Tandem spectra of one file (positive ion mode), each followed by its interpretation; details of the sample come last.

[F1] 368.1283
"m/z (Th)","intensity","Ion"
"106.065","18","C7H8N+"
"128.053","10","C6H10NS+"
"160.043","19","C6H10NO2S+"
"174.060","15","C7H12NO2S+"
"175.088","15","C10H11N2O+"
"189.070","17",""
"307.113","28","C15H19N2O3S+"
"324.138","100","C15H22N3O3S+"
"325.142","25",""
"368.128","11","C16H22N3O5S+ precursor"
What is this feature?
Tentatively CC1(C)SC(C(NC(=O)C(N)c2ccccc2)C(=O)O)NC1C(=O)O or a related isomer (C16H21N3O5S, [M+H]+). Class: Carboxylic acids and derivatives. It comes off at 1.8 min.
Candidates for C16H21N3O5S [M+H]+, with the chance of each: CC1(C)SC(C(NC(=O)C(N)c2ccccc2)C(=O)O)NC1C(=O)O 0.51; not listed 0.49

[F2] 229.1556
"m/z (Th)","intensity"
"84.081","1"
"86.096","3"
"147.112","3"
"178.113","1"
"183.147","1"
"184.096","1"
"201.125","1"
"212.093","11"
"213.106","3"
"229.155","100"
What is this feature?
Ion formula C11H21N2O3+; adduct and structure open. A better scan would help confirm this. It comes off at 1.8 min.

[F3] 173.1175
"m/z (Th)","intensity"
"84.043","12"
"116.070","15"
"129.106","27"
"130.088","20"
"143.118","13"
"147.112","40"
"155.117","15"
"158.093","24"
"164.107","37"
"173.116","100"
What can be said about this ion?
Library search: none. No formula scored well. It comes off at 1.5 min.

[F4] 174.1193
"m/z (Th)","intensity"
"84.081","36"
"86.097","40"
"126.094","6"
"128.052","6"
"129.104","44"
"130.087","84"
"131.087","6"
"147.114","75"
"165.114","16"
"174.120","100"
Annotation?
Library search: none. No formula scored well. It comes off at 1.6 min.

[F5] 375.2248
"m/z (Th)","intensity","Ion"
"84.081","6","C5H10N+"
"116.071","6","C5H10NO2+"
"129.102","10","C6H13N2O+"
"130.086","9","C6H12NO2+"
"147.077","8","C5H11N2O3+"
"147.114","20","C6H15N2O2+"
"201.124","31","C9H17N2O3+"
"260.203","8",""
"262.143","7",""
"375.225","100","C16H31N4O6+ precursor"
Best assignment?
Ion formula probably C16H31N4O6+. The call may need more than this one scan. It comes off at 1.5 min.

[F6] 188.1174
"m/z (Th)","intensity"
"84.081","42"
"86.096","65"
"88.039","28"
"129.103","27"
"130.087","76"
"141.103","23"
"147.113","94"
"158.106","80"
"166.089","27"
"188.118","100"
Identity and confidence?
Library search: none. No formula scored well. Small ions: 86.096 C5H12N+, 84.081 C5H10N+. It comes off at 1.5 min.

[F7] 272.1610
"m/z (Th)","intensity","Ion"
"86.097","5","C5H12N+"
"118.086","4","C5H12NO2+"
"127.088","35","C6H11N2O+"
"155.082","71","C7H11N2O2+"
"156.080","6","C11H10N+"
"215.141","29","C10H19N2O3+"
"226.158","4",""
"254.145","6",""
"255.135","4","C12H19N2O4+"
"272.161","100","C12H22N3O4+ precursor"
Annotation?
Tentatively Gly-Pro-Val, CC(C)C(NC(=O)C1CCCN1C(=O)CN)C(=O)O or a related isomer (C12H21N3O4, [M+H]+). It comes off at 1.7 min.
Candidates for C12H21N3O4 [M+H]+, with the chance of each: Gly-Pro-Val, CC(C)C(NC(=O)C1CCCN1C(=O)CN)C(=O)O 0.59; not listed 0.41

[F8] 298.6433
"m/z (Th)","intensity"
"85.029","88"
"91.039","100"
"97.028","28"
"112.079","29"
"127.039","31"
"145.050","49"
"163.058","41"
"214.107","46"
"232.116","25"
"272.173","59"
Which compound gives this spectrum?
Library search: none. No formula scored well. Small ions: 91.039 C3H7O3+, 85.029 C4H5O2+. It comes off at 1.5 min.

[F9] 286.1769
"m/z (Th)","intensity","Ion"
"86.095","7","C5H12N+"
"116.073","23","C5H10NO2+"
"129.102","9","C6H13N2O+"
"141.102","19","C7H13N2O+"
"169.099","34","C8H13N2O2+"
"169.132","9",""
"175.120","8",""
"215.139","78","C10H19N2O3+"
"258.144","7","C11H20N3O4+"
"286.177","100","C13H24N3O4+ precursor"
What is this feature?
Ion C13H24N3O4+, likely [M+H]+ of C13H23N3O4; structure open. A better scan would help confirm this. It comes off at 1.8 min.
Candidates for C13H23N3O4 [M+H]+, with the chance of each: CC(C)CC(N)C(=O)NCC(=O)N1CCCC1C(=O)O 0.18; Ile-Gly-Pro, CCC(C)C(N)C(=O)NCC(=O)N1CCCC1C(=O)O 0.12; Gly-Leu-Pro, CC(C)CC(NC(=O)CN)C(=O)N1CCCC1C(=O)O 0.06; Gly-Ile-Pro, CCC(C)C(NC(=O)CN)C(=O)N1CCCC1C(=O)O 0.04; not listed 0.60

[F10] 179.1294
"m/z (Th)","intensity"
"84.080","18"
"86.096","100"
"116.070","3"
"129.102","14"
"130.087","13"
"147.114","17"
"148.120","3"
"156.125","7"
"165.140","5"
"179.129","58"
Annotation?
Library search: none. No formula scored well. Small ions: 86.096 C5H12N+, 84.080 C5H10N+. It comes off at 1.8 min.

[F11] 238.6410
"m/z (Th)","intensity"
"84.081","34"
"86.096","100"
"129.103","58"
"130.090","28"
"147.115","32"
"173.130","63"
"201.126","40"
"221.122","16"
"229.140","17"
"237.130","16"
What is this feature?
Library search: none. No formula scored well. It comes off at 1.7 min.

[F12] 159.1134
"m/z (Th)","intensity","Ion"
"84.081","80","C5H10N+"
"86.096","100","C5H12N+"
"112.075","9","C6H10NO+"
"129.103","27","C6H13N2O+"
"130.087","87","C6H12NO2+"
"131.100","8",""
"143.118","72",""
"147.113","94",""
"148.119","9",""
"159.111","69","C7H15N2O2+ precursor"
Which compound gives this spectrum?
Ion C7H15N2O2+, likely [M+H]+ of C7H14N2O2; structure open. It comes off at 1.7 min.
Candidates for C7H14N2O2 [M+H]+, with the chance of each: NCCCCCNC(=O)C=O (in silico) 0.16; CC(=O)C(=O)NCCCCN (in silico) 0.04; not listed 0.80

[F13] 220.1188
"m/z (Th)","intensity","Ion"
"86.096","4","C5H12N+"
"90.056","17","C3H8NO2+"
"103.075","4","C5H11O2+"
"124.078","6",""
"160.095","5","C7H14NO3+"
"167.090","7","C6H15O5+"
"184.098","10","C9H14NO3+"
"195.089","5",""
"202.109","13","C9H16NO4+"
"220.119","100","C9H18NO5+ precursor"
Best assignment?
[M+H]+ of C9H17NO5; best candidate, uncertain: pantothenic acid, CC(C)(CO)C(O)C(=O)NCCC(=O)O. It comes off at 1.7 min.
Candidates for C9H17NO5 [M+H]+, with the chance of each: pantothenic acid, CC(C)(CO)C(O)C(=O)NCCC(=O)O 0.57; 2-[(2,4-dihydroxy-3,3-dimethylbutanoyl)amino]propanoic acid, CC(NC(=O)C(O)C(C)(C)CO)C(=O)O 0.05; not listed 0.38

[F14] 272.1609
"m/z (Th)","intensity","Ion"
"127.086","42","C6H11N2O+"
"128.091","10",""
"129.101","6","C6H13N2O+"
"155.082","85","C7H11N2O2+"
"156.082","6","C11H10N+"
"173.093","5","C7H13N2O3+"
"215.139","47","C10H19N2O3+"
"216.144","8",""
"255.136","12","C12H19N2O4+"
"272.161","100","C12H22N3O4+ precursor"
Which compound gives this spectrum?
Tentatively Gly-Pro-Val, CC(C)C(NC(=O)C1CCCN1C(=O)CN)C(=O)O or a related isomer (C12H21N3O4, [M+H]+). It comes off at 1.7 min.
Candidates for C12H21N3O4 [M+H]+, with the chance of each: Gly-Pro-Val, CC(C)C(NC(=O)C1CCCN1C(=O)CN)C(=O)O 0.58; not listed 0.42

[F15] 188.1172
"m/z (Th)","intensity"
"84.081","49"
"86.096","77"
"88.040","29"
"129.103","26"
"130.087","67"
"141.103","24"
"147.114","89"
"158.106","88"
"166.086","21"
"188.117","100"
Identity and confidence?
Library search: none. No formula scored well. Mass differences fit CH2O to 158.106. Small ions: 86.096 C5H12N+, 84.081 C5H10N+. It comes off at 1.5 min.

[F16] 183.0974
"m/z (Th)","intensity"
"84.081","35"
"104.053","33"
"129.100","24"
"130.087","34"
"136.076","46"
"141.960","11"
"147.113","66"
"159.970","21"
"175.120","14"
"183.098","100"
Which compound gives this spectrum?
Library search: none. No formula scored well. It comes off at 1.6 min.

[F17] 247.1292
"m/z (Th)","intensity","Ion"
"84.045","25","C4H6NO+"
"84.080","29","C5H10N+"
"118.086","40","C5H12NO2+"
"129.102","26","C6H13N2O+"
"147.115","32",""
"166.085","20","C9H12NO2+"
"175.110","31",""
"187.108","21","C8H15N2O3+"
"201.122","39","C9H17N2O3+"
"247.129","100","C10H19N2O5+ precursor"
Identity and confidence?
Ion formula probably C10H19N2O5+. Class: Carboxylic acids and derivatives. It comes off at 1.5 min.
Candidates for C10H18N2O5 [M+H]+, with the chance of each: aspartylleucine, CC(C)CC(NC(=O)C(N)CC(=O)O)C(=O)O 0.14; 2-[(2-amino-3-carboxypropanoyl)amino]hexanoic acid, CCCCC(NC(=O)C(N)CC(=O)O)C(=O)O 0.04; not listed 0.82

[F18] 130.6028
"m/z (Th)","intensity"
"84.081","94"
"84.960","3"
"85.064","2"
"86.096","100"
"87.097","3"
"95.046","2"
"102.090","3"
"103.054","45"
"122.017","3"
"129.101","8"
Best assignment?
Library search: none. No formula scored well. It comes off at 1.5 min.

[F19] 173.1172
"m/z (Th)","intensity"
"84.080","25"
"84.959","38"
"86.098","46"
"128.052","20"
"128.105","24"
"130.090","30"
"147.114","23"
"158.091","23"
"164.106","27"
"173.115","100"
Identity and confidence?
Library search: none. No formula scored well. It comes off at 1.5 min.

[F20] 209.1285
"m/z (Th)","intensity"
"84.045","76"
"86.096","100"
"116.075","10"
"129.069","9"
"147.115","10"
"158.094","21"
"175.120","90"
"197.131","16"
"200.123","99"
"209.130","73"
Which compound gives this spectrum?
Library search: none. No formula scored well. Small ions: 86.096 C5H12N+. It comes off at 1.7 min.

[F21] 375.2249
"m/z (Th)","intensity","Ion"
"86.096","12","C5H12N+"
"129.102","13","C6H13N2O+"
"130.087","21","C6H12NO2+"
"147.077","13","C5H11N2O3+"
"147.114","20","C6H15N2O2+"
"201.124","40","C9H17N2O3+"
"242.150","8","C11H20N3O3+"
"260.196","11","C12H26N3O3+"
"373.216","9",""
"375.225","100","C16H31N4O6+ precursor"
Which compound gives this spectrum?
Ion formula probably C16H31N4O6+. The call may need more than this one scan. It comes off at 1.5 min.

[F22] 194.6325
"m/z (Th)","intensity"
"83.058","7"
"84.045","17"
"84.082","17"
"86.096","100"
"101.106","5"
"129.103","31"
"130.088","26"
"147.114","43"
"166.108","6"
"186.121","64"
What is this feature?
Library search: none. No formula scored well. It comes off at 1.6 min.

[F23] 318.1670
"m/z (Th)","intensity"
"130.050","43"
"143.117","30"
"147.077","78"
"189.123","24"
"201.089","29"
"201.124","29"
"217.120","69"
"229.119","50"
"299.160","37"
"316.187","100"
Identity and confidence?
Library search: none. No formula scored well. Mass differences fit C5H7NO3 to 189.123. It comes off at 1.5 min.

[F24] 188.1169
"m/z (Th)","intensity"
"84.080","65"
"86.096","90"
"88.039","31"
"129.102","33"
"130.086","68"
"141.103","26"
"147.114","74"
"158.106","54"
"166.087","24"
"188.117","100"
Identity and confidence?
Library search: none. No formula scored well. Mass differences fit CH2O to 158.106. Small ions: 86.096 C5H12N+, 84.080 C5H10N+. It comes off at 1.6 min.

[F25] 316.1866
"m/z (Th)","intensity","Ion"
"86.097","33","C5H12N+"
"116.071","14","C5H10NO2+"
"187.073","11","C7H11N2O4+"
"201.125","25","C9H17N2O3+"
"203.103","73","C8H15N2O4+"
"204.106","10",""
"211.144","11","C11H19N2O2+"
"215.139","26","C10H19N2O3+"
"229.119","18","C10H17N2O4+"
"316.186","100","C14H26N3O5+ precursor"
Identity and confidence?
Ion C14H26N3O5+, likely [M+H]+ of C14H25N3O5; structure open. It comes off at 1.8 min.
Candidates for C14H25N3O5 [M+H]+, with the chance of each: Ile-Pro-Ser, CCC(C)C(N)C(=O)N1CCCC1C(=O)NC(CO)C(=O)O 0.20; Leu-Ser-Pro, CC(C)CC(N)C(=O)NC(CO)C(=O)N1CCCC1C(=O)O 0.14; Ile-Ser-Pro, CCC(C)C(N)C(=O)NC(CO)C(=O)N1CCCC1C(=O)O 0.12; Leu-Pro-Ser, CC(C)CC(N)C(=O)N1CCCC1C(=O)NC(CO)C(=O)O 0.04; not listed 0.50

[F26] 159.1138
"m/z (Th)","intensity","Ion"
"84.080","68","C5H10N+"
"86.097","100","C5H12N+"
"112.077","9","C6H10NO+"
"129.103","49","C6H13N2O+"
"130.087","90","C6H12NO2+"
"131.086","7",""
"143.118","60",""
"147.113","88",""
"148.115","8",""
"159.113","55","C7H15N2O2+ precursor"
What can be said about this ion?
Ion C7H15N2O2+, likely [M+H]+ of C7H14N2O2; structure open. It comes off at 1.6 min.
Candidates for C7H14N2O2 [M+H]+, with the chance of each: NCCCCCNC(=O)C=O (in silico) 0.16; CC(=O)C(=O)NCCCCN (in silico) 0.04; not listed 0.80

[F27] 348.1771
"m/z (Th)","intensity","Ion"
"86.097","27","C5H12N+"
"147.077","31","C5H11N2O3+"
"215.139","41","C10H19N2O3+"
"217.085","24","C13H13O3+"
"219.134","36","C9H19N2O4+"
"229.118","64","C10H17N2O4+"
"231.099","45","C9H15N2O5+"
"243.133","32","C11H19N2O4+"
"330.165","29","C14H24N3O6+"
"348.177","100","C14H26N3O7+ precursor"
Annotation?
Ion formula probably C14H26N3O7+. It comes off at 1.5 min.
Candidates for C14H25N3O7 [M+H]+, with the chance of each: CC(C)CC(NC(=O)CCC(N)C(=O)O)C(=O)NC(CO)C(=O)O 0.15; Glu-Ile-Ser, CCC(C)C(NC(=O)C(N)CCC(=O)O)C(=O)NC(CO)C(=O)O 0.09; Ile-Glu-Ser, CCC(C)C(N)C(=O)NC(CCC(=O)O)C(=O)NC(CO)C(=O)O 0.08; Glu-Leu-Ser, CC(C)CC(NC(=O)C(N)CCC(=O)O)C(=O)NC(CO)C(=O)O 0.07; Leu-Glu-Ser, CC(C)CC(N)C(=O)NC(CCC(=O)O)C(=O)NC(CO)C(=O)O 0.04; not listed 0.57

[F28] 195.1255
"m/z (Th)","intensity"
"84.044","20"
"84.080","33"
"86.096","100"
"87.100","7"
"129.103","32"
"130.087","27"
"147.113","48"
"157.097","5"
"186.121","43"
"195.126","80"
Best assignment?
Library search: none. No formula scored well. Small ions: 86.096 C5H12N+, 84.080 C5H10N+. It comes off at 1.6 min.

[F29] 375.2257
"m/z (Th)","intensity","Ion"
"84.080","9","C5H10N+"
"129.102","9","C6H13N2O+"
"130.086","17","C6H12NO2+"
"147.078","13","C5H11N2O3+"
"147.113","26","C6H15N2O2+"
"183.112","7","C9H15N2O2+"
"201.124","27","C9H17N2O3+"
"260.199","11","C12H26N3O3+"
"373.218","17",""
"375.226","100","C16H31N4O6+ precursor"
Which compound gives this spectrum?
Ion formula probably C16H31N4O6+. The call may need more than this one scan. It comes off at 1.5 min.

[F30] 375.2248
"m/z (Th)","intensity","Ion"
"84.081","11","C5H10N+"
"129.103","9","C6H13N2O+"
"130.087","17","C6H12NO2+"
"147.077","19","C5H11N2O3+"
"147.113","30","C6H15N2O2+"
"201.125","36","C9H17N2O3+"
"260.198","14","C12H26N3O3+"
"373.179","8",""
"373.216","11",""
"375.226","100","C16H31N4O6+ precursor"
What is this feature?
Ion formula probably C16H31N4O6+. The call may need more than this one scan. It comes off at 1.5 min.

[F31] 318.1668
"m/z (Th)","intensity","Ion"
"147.077","32","C5H11N2O3+"
"189.123","16","C8H17N2O3+"
"201.087","16","C8H13N2O4+"
"201.124","21","C9H17N2O3+"
"215.137","9","C10H19N2O3+"
"217.119","32","C9H17N2O4+"
"229.119","31","C10H17N2O4+"
"299.160","14",""
"316.187","100",""
"318.166","55","C13H24N3O6+ precursor"
What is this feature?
Ion C13H24N3O6+, likely [M+H]+ of C13H23N3O6; structure open. A better scan would help confirm this. It comes off at 1.5 min.

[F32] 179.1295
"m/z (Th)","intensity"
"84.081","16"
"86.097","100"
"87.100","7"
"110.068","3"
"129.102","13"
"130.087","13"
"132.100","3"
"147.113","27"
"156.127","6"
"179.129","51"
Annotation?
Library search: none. No formula scored well. Small ions: 86.097 C5H12N+, 84.081 C5H10N+. It comes off at 1.8 min.

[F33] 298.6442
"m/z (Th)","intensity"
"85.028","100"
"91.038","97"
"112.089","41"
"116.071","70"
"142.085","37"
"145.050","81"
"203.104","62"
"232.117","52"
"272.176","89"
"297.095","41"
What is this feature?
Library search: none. No formula scored well. Small ions: 91.038 C3H7O3+. It comes off at 1.5 min.

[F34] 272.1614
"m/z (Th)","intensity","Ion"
"84.046","11","C4H6NO+"
"86.095","25","C5H12N+"
"127.087","57","C6H11N2O+"
"143.117","12","C7H15N2O+"
"145.063","11",""
"155.081","62","C7H11N2O2+"
"156.079","19","C11H10N+"
"215.141","29","C10H19N2O3+"
"262.142","11",""
"272.162","100","C12H22N3O4+ precursor"
Best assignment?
Ion C12H22N3O4+, likely [M+H]+ of C12H21N3O4; structure open. A better scan would help confirm this. It comes off at 1.7 min.

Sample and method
Species: Mus musculus
MS platform: maXis
Preparation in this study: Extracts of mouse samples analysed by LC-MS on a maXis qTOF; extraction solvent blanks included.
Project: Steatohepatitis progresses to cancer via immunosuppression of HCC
Keywords: HCC, NAFLD, NASH
